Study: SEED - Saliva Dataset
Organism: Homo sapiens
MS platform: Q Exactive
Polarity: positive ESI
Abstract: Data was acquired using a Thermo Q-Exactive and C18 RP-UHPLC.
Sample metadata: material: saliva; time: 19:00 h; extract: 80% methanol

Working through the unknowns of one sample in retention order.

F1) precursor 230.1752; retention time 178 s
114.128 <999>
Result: C12H24NO3+; most likely C12H23NO3 as [M+H]+. No structure assigned.
Peak assignments: m/z 114.128 C7H16N+
Ranked candidates for C12H23NO3 [M+H]+: 2-(2-methylpropanoylamino)octanoic acid, CCCCCCC(NC(=O)C(C)C)C(=O)O: 0.12; not listed: 0.88

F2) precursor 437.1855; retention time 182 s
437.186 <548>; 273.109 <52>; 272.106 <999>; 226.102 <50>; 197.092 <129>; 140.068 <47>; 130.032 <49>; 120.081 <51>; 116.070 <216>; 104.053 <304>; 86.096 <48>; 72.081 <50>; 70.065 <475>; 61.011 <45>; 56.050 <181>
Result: By mass alone: 120.081 C8H10N+, 116.070 C5H10NO2+, 70.065 C4H8N+, 56.050 C3H6N+. Often a marker: 70.065 (proline immonium); isomers are possible. Formula candidates: C20H29N4O5S+ (86% of fragment height). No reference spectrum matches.

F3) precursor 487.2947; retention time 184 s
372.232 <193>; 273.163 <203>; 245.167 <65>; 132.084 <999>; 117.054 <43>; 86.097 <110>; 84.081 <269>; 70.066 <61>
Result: By mass alone: 86.097 C5H12N+, 84.081 C5H10N+, 70.066 C4H8N+. Often a marker: 84.081 (lysine or pipecolate immonium); isomers are possible. No formula scored well. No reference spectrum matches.

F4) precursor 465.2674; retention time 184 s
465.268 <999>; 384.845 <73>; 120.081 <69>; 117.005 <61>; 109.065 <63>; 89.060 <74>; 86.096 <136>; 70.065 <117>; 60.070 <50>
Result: Best ion formula, uncertain: C21H38N4NaO6+. Another ion of the same compound would help confirm this.
Peak assignments: m/z 70.065 C4H8N+; m/z 86.096 C5H12N+; m/z 109.065 C7H9O+; m/z 120.081 C8H10N+; m/z 465.268 C21H38N4NaO6+ precursor

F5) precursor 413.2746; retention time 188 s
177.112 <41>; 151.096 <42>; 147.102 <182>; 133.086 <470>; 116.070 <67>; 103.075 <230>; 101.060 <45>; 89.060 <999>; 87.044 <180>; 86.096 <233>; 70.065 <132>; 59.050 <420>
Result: By mass alone: 147.102 C7H15O3+, 133.086 C6H13O3+, 116.070 C5H10NO2+, 103.075 C5H11O2+, 89.060 C4H9O2+, 87.044 C4H7O2+, 86.096 C5H12N+, 70.065 C4H8N+, 59.050 C3H7O+. Often a marker: 133.086 (polyethylene glycol unit), 89.060 (polyethylene glycol unit), 86.096 (leucine or isoleucine immonium); isomers are possible. No formula scored well. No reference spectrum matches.

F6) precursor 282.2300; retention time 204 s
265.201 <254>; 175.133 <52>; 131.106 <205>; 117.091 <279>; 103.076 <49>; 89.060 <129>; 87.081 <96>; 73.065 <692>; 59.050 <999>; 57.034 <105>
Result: By mass alone: 73.065 C4H9O+, 59.050 C3H7O+, 57.034 C3H5O+. No formula scored well. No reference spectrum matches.

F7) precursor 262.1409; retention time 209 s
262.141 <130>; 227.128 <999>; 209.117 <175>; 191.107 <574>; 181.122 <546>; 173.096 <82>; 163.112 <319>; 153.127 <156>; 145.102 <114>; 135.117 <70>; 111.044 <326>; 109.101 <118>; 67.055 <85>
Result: Best ion formula, uncertain: C13H21NNaO3+. Another ion of the same compound would help confirm this.
Peak assignments: m/z 67.055 C5H7+; m/z 109.101 C8H13+; m/z 111.044 C6H7O2+; m/z 135.117 C10H15+; m/z 145.102 C11H13+; m/z 153.127 C10H17O+; m/z 163.112 C11H15O+ (C2H6NNaO2 lost); m/z 173.096 C12H13O+ (CH8NNaO2 lost); m/z 181.122 C11H17O2+ (C2H4NNaO lost); m/z 191.107 C12H15O2+ (CH6NNaO lost); m/z 209.117 C12H17O3+ (CH4NNa lost); m/z 262.141 C13H21NNaO3+ precursor

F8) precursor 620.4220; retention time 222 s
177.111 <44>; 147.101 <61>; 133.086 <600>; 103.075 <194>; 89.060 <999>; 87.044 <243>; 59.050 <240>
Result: C28H62NO13+; most likely C28H58O13 as [M+NH4]+. No structure assigned. Class: Organooxygen compounds.
Peak assignments: m/z 59.050 C3H7O+; m/z 87.044 C4H7O2+; m/z 89.060 C4H9O2+; m/z 103.075 C5H11O2+; m/z 133.086 C6H13O3+; m/z 147.101 C7H15O3+; m/z 177.111 C8H17O4+
Ranked candidates for C28H58O13 [M+NH4]+: COCCOCCOCCOCCOCCOCCOCCOCCOCCOCCOCCOCCOC(C)C: 0.10; not listed: 0.90
